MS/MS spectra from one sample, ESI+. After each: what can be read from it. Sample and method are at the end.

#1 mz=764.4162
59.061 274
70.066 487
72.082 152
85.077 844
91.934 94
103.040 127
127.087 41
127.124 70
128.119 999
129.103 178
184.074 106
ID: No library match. Formula: undetermined. Small ions: 127.124 C7H15N2+, 103.040 C4H7O3+, 85.077 C4H9N2+, 72.082 C4H10N+, 70.066 C4H8N+, 59.061 C2H7N2+. Commonly read as 70.066 (proline immonium), though other structures fit. Retention 4.1 min.

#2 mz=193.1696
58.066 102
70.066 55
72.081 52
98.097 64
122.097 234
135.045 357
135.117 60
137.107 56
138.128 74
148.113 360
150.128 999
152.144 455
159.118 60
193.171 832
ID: Best ion formula, uncertain: C12H21N2+. Retention 3.9 min.

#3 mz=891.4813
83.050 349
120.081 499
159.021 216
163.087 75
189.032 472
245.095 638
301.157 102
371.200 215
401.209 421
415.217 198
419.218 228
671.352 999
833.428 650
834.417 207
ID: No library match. Formula: undetermined. Small ions: 120.081 C8H10N+. Commonly read as 120.081 (phenylalanine immonium), though other structures fit. Retention 4.3 min.

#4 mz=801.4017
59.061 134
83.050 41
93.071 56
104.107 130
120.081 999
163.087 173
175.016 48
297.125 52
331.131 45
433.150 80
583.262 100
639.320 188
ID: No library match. Formula: undetermined. Small ions: 120.081 C8H10N+, 104.107 C5H14NO+, 93.071 C7H9+, 59.061 C2H7N2+. Commonly read as 120.081 (phenylalanine immonium), though other structures fit. Retention 4.0 min.

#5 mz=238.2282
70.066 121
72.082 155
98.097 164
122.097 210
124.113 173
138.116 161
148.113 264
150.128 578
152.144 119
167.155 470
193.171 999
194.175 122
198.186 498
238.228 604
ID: Best ion formula, uncertain: C14H28N3+. The call may need more than this one scan. Retention 4.2 min.

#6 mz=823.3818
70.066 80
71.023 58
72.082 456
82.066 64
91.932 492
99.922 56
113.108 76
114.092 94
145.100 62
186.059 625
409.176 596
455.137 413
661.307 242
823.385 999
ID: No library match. Formula: undetermined. Small ions: 113.108 C6H13N2+, 82.066 C5H8N+, 72.082 C4H10N+, 71.023 C2H3N2O+, 70.066 C4H8N+. Retention 4.1 min.

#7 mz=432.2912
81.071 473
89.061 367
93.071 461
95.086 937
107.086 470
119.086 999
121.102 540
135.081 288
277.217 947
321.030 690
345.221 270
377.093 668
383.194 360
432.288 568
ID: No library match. Tentative formulas, best first: C29H38NO2+ (score 0.23, explains 76%). Small ions: 121.102 C9H13+, 119.086 C9H11+, 107.086 C8H11+, 95.086 C7H11+, 93.071 C7H9+, 89.061 C4H9O2+, 81.071 C6H9+. Commonly read as 89.061 (polyethylene glycol unit), though other structures fit. Retention 3.9 min.

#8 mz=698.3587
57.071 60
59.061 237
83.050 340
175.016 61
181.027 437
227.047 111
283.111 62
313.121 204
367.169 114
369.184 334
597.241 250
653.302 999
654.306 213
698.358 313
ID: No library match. Formula: undetermined. Losses from the precursor: C2H7N to 653.302. Small ions: 59.061 C2H7N2+, 57.071 C4H9+. Retention 3.5 min.

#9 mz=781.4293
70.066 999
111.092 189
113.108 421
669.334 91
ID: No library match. Formula: undetermined. Small ions: 113.108 C6H13N2+, 111.092 C6H11N2+, 70.066 C4H8N+. Commonly read as 70.066 (proline immonium), though other structures fit. Retention 4.4 min.

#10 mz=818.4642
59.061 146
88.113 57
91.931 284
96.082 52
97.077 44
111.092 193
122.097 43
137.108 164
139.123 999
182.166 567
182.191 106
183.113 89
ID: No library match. Formula: undetermined. Small ions: 111.092 C6H11N2+, 96.082 C6H10N+, 88.113 C5H14N+, 59.061 C2H7N2+. Retention 4.2 min.

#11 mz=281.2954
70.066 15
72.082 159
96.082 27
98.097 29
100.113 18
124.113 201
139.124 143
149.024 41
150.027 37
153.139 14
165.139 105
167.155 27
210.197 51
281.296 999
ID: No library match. Tentative formulas, best first: C18H37N2+ (score 0.42, explains 64%). Small ions: 124.113 C8H14N+, 100.113 C6H14N+, 98.097 C6H12N+, 96.082 C6H10N+, 72.082 C4H10N+, 70.066 C4H8N+. Retention 3.7 min.

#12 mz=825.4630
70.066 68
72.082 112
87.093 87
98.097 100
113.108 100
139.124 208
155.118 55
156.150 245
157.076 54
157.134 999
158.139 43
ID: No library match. Formula: undetermined. Small ions: 156.150 C8H18N3+, 113.108 C6H13N2+, 98.097 C6H12N+, 87.093 C4H11N2+, 72.082 C4H10N+, 70.066 C4H8N+. Retention 4.4 min.

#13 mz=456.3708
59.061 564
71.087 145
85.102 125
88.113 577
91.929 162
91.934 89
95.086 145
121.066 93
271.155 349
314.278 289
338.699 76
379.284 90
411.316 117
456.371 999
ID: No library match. Formula: undetermined. Losses from the precursor: C2H7N to 411.316. Small ions: 95.086 C7H11+, 88.113 C5H14N+, 85.102 C6H13+, 71.087 C5H11+, 59.061 C2H7N2+. Retention 3.9 min.

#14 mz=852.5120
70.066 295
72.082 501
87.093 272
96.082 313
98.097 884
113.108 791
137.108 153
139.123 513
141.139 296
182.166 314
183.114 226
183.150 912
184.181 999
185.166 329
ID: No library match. Formula: undetermined. Small ions: 141.139 C8H17N2+, 137.108 C8H13N2+, 113.108 C6H13N2+, 98.097 C6H12N+, 96.082 C6H10N+, 87.093 C4H11N2+, 72.082 C4H10N+, 70.066 C4H8N+. Commonly read as 70.066 (proline immonium), though other structures fit. Retention 4.4 min.

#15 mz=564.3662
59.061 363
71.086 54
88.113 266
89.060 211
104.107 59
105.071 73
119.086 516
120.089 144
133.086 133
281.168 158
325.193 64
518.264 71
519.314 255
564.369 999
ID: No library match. Formula: undetermined. Losses from the precursor: C2H7N to 519.314. Small ions: 119.086 C9H11+, 105.071 C8H9+, 104.107 C5H14NO+, 89.060 C4H9O2+, 88.113 C5H14N+, 71.086 C5H11+, 59.061 C2H7N2+. Commonly read as 89.060 (polyethylene glycol unit), though other structures fit. Retention 3.7 min.

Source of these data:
Organism or sample type: Homo sapiens
Mass spectrometer: Q-Exactive
Preparation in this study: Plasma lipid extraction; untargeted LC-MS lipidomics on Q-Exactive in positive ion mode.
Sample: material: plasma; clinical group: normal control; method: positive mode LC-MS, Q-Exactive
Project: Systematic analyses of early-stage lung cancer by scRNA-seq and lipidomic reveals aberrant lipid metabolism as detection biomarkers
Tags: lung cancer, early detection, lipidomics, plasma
